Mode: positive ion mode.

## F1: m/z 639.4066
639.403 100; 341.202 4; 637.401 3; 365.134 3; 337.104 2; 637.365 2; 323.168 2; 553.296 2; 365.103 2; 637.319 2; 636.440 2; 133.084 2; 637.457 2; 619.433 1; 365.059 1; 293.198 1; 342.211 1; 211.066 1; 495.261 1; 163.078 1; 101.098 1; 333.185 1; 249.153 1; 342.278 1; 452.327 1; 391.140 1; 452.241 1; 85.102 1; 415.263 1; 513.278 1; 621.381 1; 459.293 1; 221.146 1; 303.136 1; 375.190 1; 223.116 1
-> Small ions: 101.098 C6H13O+, 85.102 C6H13+. Retention 385 s.

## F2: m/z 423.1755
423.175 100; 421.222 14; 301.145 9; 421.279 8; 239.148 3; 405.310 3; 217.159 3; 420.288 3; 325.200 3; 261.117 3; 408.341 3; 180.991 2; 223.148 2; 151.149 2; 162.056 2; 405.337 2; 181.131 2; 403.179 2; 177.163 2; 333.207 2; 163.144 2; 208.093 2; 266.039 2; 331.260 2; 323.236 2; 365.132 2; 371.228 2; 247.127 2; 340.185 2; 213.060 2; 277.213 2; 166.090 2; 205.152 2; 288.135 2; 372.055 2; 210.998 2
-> Best ion formula, uncertain: C23H28NaO6+. A better scan would help confirm this. Retention 385 s.

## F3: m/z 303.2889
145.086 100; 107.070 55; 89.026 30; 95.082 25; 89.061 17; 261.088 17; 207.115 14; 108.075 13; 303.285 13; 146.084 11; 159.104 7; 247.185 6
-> Small ions: 107.070 C4H11O3+, 89.061 C4H9O2+. Possible markers: 89.061 (polyethylene glycol unit). Retention 444 s.

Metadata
Organism: Homo sapiens
Acquired on: maXis
Clinical group: deceased
Treatment: decomposition of donor body outdoors
Method: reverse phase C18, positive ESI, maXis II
Material: skin swab
Extract: 80% methanol
Data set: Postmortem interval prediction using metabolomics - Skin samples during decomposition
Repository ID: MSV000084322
